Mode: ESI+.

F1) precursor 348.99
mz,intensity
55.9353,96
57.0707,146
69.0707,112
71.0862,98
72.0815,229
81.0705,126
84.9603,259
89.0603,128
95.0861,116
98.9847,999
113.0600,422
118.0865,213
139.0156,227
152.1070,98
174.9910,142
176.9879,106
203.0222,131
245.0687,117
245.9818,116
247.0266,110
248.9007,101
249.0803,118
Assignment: Fragments with one fitting formula: 118.0865 C5H12NO2+, 113.0600 C6H9O2+, 95.0861 C7H11+, 89.0603 C4H9O2+, 81.0705 C6H9+, 72.0815 C4H10N+, 69.0707 C5H9+, 57.0707 C4H9+. No formula scored well. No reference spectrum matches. Elutes at 19.2 min.

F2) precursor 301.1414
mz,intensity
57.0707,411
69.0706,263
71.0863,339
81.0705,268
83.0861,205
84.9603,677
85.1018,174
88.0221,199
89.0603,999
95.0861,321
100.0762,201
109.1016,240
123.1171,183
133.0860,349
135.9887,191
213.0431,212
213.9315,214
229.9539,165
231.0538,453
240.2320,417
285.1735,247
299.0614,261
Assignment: Fragments with one fitting formula: 109.1016 C8H13+, 95.0861 C7H11+, 89.0603 C4H9O2+, 83.0861 C6H11+, 81.0705 C6H9+, 71.0863 C5H11+, 69.0706 C5H9+, 57.0707 C4H9+. Possible markers: 89.0603 (polyethylene glycol unit). No formula scored well. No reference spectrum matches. Elutes at 19.2 min.

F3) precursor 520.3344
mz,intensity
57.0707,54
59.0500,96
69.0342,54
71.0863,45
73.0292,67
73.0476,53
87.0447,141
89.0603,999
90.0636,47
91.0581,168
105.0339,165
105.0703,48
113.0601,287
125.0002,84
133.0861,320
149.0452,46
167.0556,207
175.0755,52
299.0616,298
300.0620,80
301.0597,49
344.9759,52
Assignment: Fragments with one fitting formula: 133.0861 C6H13O3+, 113.0601 C6H9O2+, 89.0603 C4H9O2+, 87.0447 C4H7O2+, 73.0292 C3H5O2+, 69.0342 C4H5O+, 59.0500 C3H7O+. Possible markers: 133.0861 (polyethylene glycol unit), 89.0603 (polyethylene glycol unit). No formula scored well. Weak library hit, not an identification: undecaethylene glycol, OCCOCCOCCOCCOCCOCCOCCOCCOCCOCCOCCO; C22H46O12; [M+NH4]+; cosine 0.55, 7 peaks. Elutes at 19.2 min.

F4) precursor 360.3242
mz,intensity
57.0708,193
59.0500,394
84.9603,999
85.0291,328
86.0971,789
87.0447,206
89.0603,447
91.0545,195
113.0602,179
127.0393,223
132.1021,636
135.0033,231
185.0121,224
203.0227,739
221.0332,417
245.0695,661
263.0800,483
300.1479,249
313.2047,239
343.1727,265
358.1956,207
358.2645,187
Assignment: Fragments with one fitting formula: 132.1021 C6H14NO2+, 127.0393 C6H7O3+, 91.0545 C7H7+, 89.0603 C4H9O2+, 87.0447 C4H7O2+, 86.0971 C5H12N+, 85.0291 C4H5O2+, 59.0500 C3H7O+. Possible markers: 91.0545 (benzyl or tropylium), 89.0603 (polyethylene glycol unit), 86.0971 (leucine or isoleucine immonium). No formula scored well. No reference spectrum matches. Elutes at 19.2 min.

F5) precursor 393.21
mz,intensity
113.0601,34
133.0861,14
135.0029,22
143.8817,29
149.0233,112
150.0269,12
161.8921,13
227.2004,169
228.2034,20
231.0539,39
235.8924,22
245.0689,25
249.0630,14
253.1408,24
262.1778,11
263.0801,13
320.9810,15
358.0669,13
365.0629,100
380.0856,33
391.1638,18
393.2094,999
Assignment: Fragments with one fitting formula: 133.0861 C6H13O3+, 113.0601 C6H9O2+. No formula scored well. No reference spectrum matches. Elutes at 19.2 min.

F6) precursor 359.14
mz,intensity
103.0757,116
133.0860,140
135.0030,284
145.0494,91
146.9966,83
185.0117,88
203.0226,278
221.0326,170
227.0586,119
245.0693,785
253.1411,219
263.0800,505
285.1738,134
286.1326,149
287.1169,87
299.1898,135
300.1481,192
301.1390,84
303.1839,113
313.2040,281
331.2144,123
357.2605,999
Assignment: Fragments with one fitting formula: 103.0757 C5H11O2+. No formula scored well. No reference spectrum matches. Elutes at 19.2 min.

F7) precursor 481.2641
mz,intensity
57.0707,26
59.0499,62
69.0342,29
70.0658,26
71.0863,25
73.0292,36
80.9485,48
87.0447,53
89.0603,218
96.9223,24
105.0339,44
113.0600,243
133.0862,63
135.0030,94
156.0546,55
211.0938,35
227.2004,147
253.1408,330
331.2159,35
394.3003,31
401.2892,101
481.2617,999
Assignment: Fragments with one fitting formula: 133.0862 C6H13O3+, 113.0600 C6H9O2+, 89.0603 C4H9O2+, 87.0447 C4H7O2+, 73.0292 C3H5O2+, 69.0342 C4H5O+, 59.0499 C3H7O+, 57.0707 C4H9+. Possible markers: 133.0862 (polyethylene glycol unit), 89.0603 (polyethylene glycol unit). No formula scored well. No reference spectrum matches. Elutes at 19.2 min.

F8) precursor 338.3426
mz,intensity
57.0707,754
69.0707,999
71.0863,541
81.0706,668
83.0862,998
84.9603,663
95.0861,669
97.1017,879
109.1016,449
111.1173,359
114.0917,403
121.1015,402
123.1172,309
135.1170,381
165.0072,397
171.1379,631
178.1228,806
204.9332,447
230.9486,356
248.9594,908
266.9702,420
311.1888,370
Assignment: Fragments with one fitting formula: 114.0917 C6H12NO+, 109.1016 C8H13+, 97.1017 C7H13+, 95.0861 C7H11+, 83.0862 C6H11+, 81.0706 C6H9+, 71.0863 C5H11+, 69.0707 C5H9+. No formula scored well. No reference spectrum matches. Elutes at 19.2 min.

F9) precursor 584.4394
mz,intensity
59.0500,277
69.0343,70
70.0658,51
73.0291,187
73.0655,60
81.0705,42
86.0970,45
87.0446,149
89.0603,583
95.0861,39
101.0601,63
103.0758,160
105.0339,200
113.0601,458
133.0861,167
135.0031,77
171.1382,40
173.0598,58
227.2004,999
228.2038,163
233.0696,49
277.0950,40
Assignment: Fragments with one fitting formula: 133.0861 C6H13O3+, 113.0601 C6H9O2+, 103.0758 C5H11O2+, 89.0603 C4H9O2+, 87.0446 C4H7O2+, 73.0291 C3H5O2+, 69.0343 C4H5O+, 59.0500 C3H7O+. Possible markers: 133.0861 (polyethylene glycol unit), 89.0603 (polyethylene glycol unit). No formula scored well. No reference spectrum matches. Elutes at 19.2 min.

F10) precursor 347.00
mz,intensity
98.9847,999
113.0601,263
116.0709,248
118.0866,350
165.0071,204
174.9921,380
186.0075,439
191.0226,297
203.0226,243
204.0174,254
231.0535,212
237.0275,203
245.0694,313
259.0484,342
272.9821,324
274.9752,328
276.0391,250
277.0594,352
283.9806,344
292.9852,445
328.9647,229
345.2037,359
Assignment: Fragments with one fitting formula: 118.0866 C5H12NO2+, 116.0709 C5H10NO2+, 113.0601 C6H9O2+. No formula scored well. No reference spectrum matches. Elutes at 19.2 min.

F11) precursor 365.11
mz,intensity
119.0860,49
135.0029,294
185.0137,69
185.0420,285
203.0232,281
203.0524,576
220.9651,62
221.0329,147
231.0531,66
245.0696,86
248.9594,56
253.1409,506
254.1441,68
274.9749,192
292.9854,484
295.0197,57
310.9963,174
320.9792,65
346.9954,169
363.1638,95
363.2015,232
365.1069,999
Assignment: Fragments with one fitting formula: 119.0860 C9H11+. No formula scored well. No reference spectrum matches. Elutes at 19.2 min.

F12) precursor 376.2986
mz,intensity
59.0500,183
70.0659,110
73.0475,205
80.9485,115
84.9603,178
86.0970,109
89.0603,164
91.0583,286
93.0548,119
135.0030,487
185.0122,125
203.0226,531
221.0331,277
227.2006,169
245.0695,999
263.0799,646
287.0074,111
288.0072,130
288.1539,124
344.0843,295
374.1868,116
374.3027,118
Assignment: Fragments with one fitting formula: 93.0548 C3H9O3+, 89.0603 C4H9O2+, 86.0970 C5H12N+, 70.0659 C4H8N+, 59.0500 C3H7O+. Possible markers: 89.0603 (polyethylene glycol unit). No formula scored well. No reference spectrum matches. Elutes at 19.2 min.

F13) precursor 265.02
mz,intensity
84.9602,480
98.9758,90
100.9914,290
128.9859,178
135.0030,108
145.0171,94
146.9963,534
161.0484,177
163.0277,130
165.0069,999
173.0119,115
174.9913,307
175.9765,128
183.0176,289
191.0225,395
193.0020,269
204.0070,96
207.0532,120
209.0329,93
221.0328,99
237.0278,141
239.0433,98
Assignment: Likely metal adduct ion. Elutes at 19.2 min.

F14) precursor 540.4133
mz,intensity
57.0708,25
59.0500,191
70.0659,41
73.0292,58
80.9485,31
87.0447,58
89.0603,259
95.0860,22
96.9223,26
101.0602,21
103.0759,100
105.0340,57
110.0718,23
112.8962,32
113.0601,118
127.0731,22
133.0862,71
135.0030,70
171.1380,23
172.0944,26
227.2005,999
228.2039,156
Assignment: Fragments with one fitting formula: 133.0862 C6H13O3+, 113.0601 C6H9O2+, 103.0759 C5H11O2+, 89.0603 C4H9O2+, 87.0447 C4H7O2+, 73.0292 C3H5O2+, 59.0500 C3H7O+. Possible markers: 89.0603 (polyethylene glycol unit). No formula scored well. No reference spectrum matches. Elutes at 19.2 min.

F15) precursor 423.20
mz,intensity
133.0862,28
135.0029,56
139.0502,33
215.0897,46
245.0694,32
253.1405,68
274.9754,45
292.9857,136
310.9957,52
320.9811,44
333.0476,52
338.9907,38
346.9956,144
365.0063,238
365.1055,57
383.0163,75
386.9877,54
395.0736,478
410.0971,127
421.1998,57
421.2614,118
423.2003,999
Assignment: Fragments with one fitting formula: 139.0502 C6H7N2O2+, 133.0862 C6H13O3+. No formula scored well. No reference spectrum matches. Elutes at 19.2 min.

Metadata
Sample origin: Theonella swinhoei
MS platform: Q Exactive
Preparation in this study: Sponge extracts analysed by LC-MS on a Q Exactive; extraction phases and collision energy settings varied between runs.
Study: Theonella swinhoei (white chemotype)
